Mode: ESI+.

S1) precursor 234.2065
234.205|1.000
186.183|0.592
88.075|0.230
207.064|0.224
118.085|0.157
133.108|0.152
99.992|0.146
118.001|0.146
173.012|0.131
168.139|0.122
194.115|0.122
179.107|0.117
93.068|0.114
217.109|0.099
Best ion formula, uncertain: C12H28NO3+. It comes off at 2.8 min.

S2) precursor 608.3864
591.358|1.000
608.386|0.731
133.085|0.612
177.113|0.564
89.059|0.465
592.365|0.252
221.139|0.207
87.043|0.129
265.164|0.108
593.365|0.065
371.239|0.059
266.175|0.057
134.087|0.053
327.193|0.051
Likely HO-PEG13-OH, OCCOCCOCCOCCOCCOCCOCCOCCOCCOCCOCCOCCOCCO (C26H54O14, [M+NH4]+). Likely class: Organooxygen compounds. It comes off at 2.7 min.
Peaks:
  87.043 = C4H7O2+
  89.059 = C4H9O2+ (*CCOCCO)
  133.085 = C6H13O3+ (*CCOCCOCCO)
  177.113 = C8H17O4+ (*CCOCCOCCOCCO)
  221.139 = C10H21O5+ (*CCOCCOCCOCCOCCO)
  265.164 = C12H25O6+ (*CCOCCOCCOCCOCCOCCO)
  266.175 = C15H24NO3+
  327.193 = C21H27O3+
  591.358 = C26H55O14+ loss of NH3
  608.386 = C26H58NO14+ (precursor)
Possible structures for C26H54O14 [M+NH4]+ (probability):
  HO-PEG13-OH, OCCOCCOCCOCCOCCOCCOCCOCCOCCOCCOCCOCCOCCO (0.84)
  other (0.16)

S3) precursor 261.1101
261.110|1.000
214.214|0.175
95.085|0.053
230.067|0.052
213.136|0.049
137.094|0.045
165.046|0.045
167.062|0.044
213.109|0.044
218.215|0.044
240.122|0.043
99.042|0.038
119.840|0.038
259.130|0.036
Best ion formula, uncertain: C13H18NaO4+. A better scan would help confirm this. It comes off at 3.1 min.

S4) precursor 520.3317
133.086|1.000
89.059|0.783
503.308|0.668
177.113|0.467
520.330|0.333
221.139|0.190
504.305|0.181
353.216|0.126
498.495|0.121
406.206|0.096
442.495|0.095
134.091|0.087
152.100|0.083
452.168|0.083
Likely undecaethylene glycol, OCCOCCOCCOCCOCCOCCOCCOCCOCCOCCOCCO (C22H46O12, [M+NH4]+). Likely class: Organooxygen compounds. It comes off at 2.6 min.
Peaks:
  89.059 = C4H9O2+ (*CCOCCO)
  133.086 = C6H13O3+ (*CCOCCOCCO)
  177.113 = C8H17O4+ (*CCOCCOCCOCCO)
  221.139 = C10H21O5+ (*CCOCCOCCOCCOCCO)
  503.308 = C22H47O12+ loss of NH3
  520.330 = C22H50NO12+ (precursor)
Possible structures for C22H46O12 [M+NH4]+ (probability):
  undecaethylene glycol, OCCOCCOCCOCCOCCOCCOCCOCCOCCOCCOCCO (0.88)
  other (0.12)

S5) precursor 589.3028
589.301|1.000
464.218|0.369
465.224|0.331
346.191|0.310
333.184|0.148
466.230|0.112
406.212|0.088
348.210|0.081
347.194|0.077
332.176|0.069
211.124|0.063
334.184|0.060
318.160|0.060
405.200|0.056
Ion C33H41N4O6+, likely [M+H]+ of C33H40N4O6; structure open. Likely class: Tetrapyrroles and derivatives. It comes off at 3.1 min.
Peaks:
  211.124 = C14H15N2+
  318.160 = C20H20N3O+
  332.176 = C21H22N3O+
  333.184 = C23H25O2+
  346.191 = C22H24N3O+
  348.210 = C24H28O2+•
  405.200 = C21H29N2O6+
  406.212 = C24H28N3O3+
  464.218 = C26H30N3O5+
  465.224 = C28H33O6+
  589.301 = C33H41N4O6+ (precursor)
Possible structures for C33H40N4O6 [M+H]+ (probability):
  CC=C1C(=CC2=NC(=Cc3[nH]c(CC4NC(=O)C(CC)=C4C)c(C)c3CCC(=O)O)C(CCC(=O)O)=C2C)NC(=O)C1C (in silico) (0.10)
  other (0.90)

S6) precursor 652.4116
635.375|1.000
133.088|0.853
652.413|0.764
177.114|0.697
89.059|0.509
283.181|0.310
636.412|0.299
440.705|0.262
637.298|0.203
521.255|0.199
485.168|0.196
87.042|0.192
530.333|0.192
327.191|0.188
Best ion formula, uncertain: C28H62NO15+. It comes off at 2.7 min.

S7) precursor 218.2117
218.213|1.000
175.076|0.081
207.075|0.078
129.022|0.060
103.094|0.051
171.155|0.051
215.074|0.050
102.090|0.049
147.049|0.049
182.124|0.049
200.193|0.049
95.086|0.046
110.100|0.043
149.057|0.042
Best ion formula, uncertain: C12H28NO2+. It comes off at 2.7 min.

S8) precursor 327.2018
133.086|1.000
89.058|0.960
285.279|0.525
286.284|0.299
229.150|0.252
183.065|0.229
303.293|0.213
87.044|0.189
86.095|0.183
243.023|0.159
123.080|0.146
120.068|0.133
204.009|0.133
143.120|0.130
By mass alone: 87.044 C4H7O2+, 86.095 C5H12N+. Often a marker: 86.095 (leucine or isoleucine immonium); isomers are possible. It comes off at 2.5 min.

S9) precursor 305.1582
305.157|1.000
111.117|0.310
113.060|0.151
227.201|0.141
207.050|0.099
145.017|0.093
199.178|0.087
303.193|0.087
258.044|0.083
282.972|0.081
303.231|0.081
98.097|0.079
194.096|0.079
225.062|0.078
Best ion formula, uncertain: C12H26NaO7+. This ion alone may not settle the call. It comes off at 2.3 min.

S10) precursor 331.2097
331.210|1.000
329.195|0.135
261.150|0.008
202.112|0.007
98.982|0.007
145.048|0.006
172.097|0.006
Best ion formula, uncertain: C15H32NaO6+. This ion alone may not settle the call. It comes off at 2.8 min.

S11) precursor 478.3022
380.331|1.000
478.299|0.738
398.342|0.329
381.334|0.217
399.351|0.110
Best ion formula, uncertain: C27H44NO4S+. Likely class: Steroids and steroid derivatives. It comes off at 3.1 min.
Peaks:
  380.331 = C27H42N+ loss of H2O4S
  398.342 = C27H44NO+ loss of SO3
  478.299 = C27H44NO4S+ (precursor)

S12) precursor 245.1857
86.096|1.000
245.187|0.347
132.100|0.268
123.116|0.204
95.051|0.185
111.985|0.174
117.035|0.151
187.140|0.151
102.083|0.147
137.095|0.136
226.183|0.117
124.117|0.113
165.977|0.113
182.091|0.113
Ion C12H25N2O3+, likely [M+H]+ of C12H24N2O3; structure open. It comes off at 2.4 min.

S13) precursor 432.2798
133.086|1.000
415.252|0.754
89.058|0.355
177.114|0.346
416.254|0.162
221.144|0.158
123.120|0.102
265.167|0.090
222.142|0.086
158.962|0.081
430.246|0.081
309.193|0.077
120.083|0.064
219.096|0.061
Best ion formula, uncertain: C18H42NO10+. It comes off at 2.5 min.
Peaks:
  133.086 = C6H13O3+
  177.114 = C11H15NO+•
  415.252 = C18H39O10+ loss of NH3

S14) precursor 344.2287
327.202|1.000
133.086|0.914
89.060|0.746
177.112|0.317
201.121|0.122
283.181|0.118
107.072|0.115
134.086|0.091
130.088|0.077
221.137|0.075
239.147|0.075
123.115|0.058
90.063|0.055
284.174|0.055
[M+NH4]+ of C14H30O8; best candidate, uncertain: heptaethylene glycol, OCCOCCOCCOCCOCCOCCOCCO. Likely class: Organooxygen compounds. It comes off at 2.4 min.
Peaks:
  89.060 = C4H9O2+
  133.086 = C6H13O3+
  177.112 = C8H17O4+
  239.147 = C10H23O6+
  327.202 = C14H31O8+ loss of NH3
Possible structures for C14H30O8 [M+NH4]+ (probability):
  heptaethylene glycol, OCCOCCOCCOCCOCCOCCOCCO (0.51)
  other (0.49)

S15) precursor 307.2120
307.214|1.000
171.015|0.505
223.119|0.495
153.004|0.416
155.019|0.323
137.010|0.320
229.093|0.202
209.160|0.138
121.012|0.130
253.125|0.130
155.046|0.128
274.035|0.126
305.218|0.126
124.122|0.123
No confident match or formula. It comes off at 2.9 min.

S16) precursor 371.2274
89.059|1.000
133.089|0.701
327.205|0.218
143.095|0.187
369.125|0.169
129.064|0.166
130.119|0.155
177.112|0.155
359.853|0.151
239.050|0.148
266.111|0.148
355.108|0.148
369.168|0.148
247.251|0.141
Best ion formula, uncertain: C16H35O9+. A better scan would help confirm this. Much of the strong signal is not assigned to this ion. It comes off at 2.5 min.

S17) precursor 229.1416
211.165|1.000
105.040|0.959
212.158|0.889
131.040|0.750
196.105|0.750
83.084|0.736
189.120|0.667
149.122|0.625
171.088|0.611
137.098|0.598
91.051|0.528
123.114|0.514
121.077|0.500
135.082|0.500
Neutral losses: C6H10O4 to 83.084. By mass alone: 83.084 C6H11+. It comes off at 2.7 min.

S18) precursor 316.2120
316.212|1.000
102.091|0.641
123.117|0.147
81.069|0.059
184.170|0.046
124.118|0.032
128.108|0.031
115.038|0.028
Ion C16H30NO5+, likely [M+H]+ of C16H29NO5; structure open. Likely class: Fatty Acyls. It comes off at 2.4 min.
Peaks:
  81.069 = C6H9+
  102.091 = C5H12NO+
  115.038 = C5H7O3+
  123.117 = C9H15+
  184.170 = C11H22NO+
  316.212 = C16H30NO5+ (precursor)
Possible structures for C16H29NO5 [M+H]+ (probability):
  COC(=O)CCC(=O)OCCN1C(C)(C)CC(O)CC1(C)C (0.11)
  CC1(C)CC(OC(=O)CCCC(=O)O)CC(C)(C)N1CCO (in silico) (0.03)
  COC(=O)CCC(=O)OC1CC(C)(C)N(CCO)C(C)(C)C1 (in silico) (0.03)
  other (0.83)

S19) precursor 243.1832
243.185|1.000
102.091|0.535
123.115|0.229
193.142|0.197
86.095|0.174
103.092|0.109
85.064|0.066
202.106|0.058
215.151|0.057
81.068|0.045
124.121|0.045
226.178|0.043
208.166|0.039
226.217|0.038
Neutral losses: C2H4 to 215.151. By mass alone: 86.095 C5H12N+. Often a marker: 86.095 (leucine or isoleucine immonium); isomers are possible. It comes off at 2.3 min.

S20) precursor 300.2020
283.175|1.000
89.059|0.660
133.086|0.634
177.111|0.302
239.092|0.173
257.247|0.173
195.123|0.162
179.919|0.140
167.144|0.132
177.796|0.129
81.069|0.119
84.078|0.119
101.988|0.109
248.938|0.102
[M+NH4]+ of C12H26O7; best candidate, uncertain: Hexaethylene glycol, OCCOCCOCCOCCOCCOCCO. A better scan would help confirm this. It comes off at 2.4 min.
Peaks:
  81.069 = C6H9+
  89.059 = C4H9O2+
  133.086 = C6H13O3+
  167.144 = C11H19O+
  195.123 = C8H19O5+
  283.175 = C12H27O7+ loss of NH3
Possible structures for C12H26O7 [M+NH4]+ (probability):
  Hexaethylene glycol, OCCOCCOCCOCCOCCOCCO (0.53)
  other (0.47)

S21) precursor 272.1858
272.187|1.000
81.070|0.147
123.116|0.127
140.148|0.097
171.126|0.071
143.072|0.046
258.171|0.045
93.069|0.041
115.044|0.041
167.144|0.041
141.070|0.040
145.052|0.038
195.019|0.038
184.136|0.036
Best ion formula, uncertain: C14H26NO4+. It comes off at 2.5 min.

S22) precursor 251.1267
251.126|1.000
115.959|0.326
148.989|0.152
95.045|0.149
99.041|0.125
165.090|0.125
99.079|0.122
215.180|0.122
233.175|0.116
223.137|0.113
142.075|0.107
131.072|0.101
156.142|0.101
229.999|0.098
Best ion formula, uncertain: C12H20NaO4+. This ion alone may not settle the call. It comes off at 3.0 min.

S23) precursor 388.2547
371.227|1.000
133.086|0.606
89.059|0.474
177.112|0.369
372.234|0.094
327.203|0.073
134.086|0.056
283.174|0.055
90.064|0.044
Likely Octaethylene glycol, OCCOCCOCCOCCOCCOCCOCCOCCO (C16H34O9, [M+NH4]+). Likely class: Organooxygen compounds. It comes off at 2.5 min.
Peaks:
  89.059 = C4H9O2+ (*CCOCCO)
  133.086 = C6H13O3+ (*CCOCCOCCO)
  177.112 = C8H17O4+ (*CCOCCOCCOCCO)
  283.174 = C12H27O7+ (*OCCOCCOCCOCCOCCOCCO)
  327.203 = C14H31O8+ (*OCCOCCOCCOCCOCCOCCOCCO)
  371.227 = C16H35O9+ loss of NH3
Possible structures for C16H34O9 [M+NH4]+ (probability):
  Octaethylene glycol, OCCOCCOCCOCCOCCOCCOCCOCCO (0.89)
  other (0.11)

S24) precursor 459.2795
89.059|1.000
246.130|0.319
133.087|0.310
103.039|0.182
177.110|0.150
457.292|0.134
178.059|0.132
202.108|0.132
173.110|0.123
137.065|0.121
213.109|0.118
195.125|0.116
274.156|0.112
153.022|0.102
Likely decaethylene glycol, OCCOCCOCCOCCOCCOCCOCCOCCOCCOCCO (C20H42O11, [M+H]+). A better scan would help confirm this. It comes off at 2.6 min.
Peaks:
  89.059 = C4H9O2+ (*CCOCCO)
  103.039 = C4H7O3+
  133.087 = C6H13O3+ (*CCOCCOCCO)
Possible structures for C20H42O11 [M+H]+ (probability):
  decaethylene glycol, OCCOCCOCCOCCOCCOCCOCCOCCOCCOCCO (0.77)
  other (0.23)

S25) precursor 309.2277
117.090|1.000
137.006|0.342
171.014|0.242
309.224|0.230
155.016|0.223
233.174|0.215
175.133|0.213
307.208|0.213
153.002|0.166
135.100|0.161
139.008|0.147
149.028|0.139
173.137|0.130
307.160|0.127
Best ion formula, uncertain: C15H33O6+. A better scan would help confirm this. Much of the strong signal is not assigned to this ion. It comes off at 2.8 min.

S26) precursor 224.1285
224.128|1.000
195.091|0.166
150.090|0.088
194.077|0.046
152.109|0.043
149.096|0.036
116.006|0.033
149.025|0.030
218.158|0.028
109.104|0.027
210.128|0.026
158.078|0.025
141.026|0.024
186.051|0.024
Best ion formula, uncertain: C12H18NO3+. It comes off at 2.9 min.

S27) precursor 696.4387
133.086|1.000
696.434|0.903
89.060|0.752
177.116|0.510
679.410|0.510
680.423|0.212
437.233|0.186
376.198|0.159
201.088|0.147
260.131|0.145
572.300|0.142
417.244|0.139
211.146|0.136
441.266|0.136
Best ion formula, uncertain: C30H66NO16+. It comes off at 2.7 min.

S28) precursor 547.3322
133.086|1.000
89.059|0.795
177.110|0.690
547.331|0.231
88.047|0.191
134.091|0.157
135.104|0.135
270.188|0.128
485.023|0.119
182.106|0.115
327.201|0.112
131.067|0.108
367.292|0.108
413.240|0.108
Likely dodecaethylene glycol, OCCOCCOCCOCCOCCOCCOCCOCCOCCOCCOCCOCCO (C24H50O13, [M+H]+). It comes off at 2.6 min.

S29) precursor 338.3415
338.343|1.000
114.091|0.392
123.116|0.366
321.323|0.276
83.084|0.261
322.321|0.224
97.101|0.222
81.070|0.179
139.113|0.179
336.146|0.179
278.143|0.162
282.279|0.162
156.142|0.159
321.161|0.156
Best ion formula, uncertain: C22H44NO+. It comes off at 2.8 min.

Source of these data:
MS platform: maXis
Study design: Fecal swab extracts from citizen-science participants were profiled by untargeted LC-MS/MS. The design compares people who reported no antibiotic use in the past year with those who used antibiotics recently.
Run type: blank
Method: RP C18 LC-MS/MS positive, maXis qTOF
Study: AMG 500 antibiotics 09222016
Keywords: Fecal, American Gut, antibiotic
Accession: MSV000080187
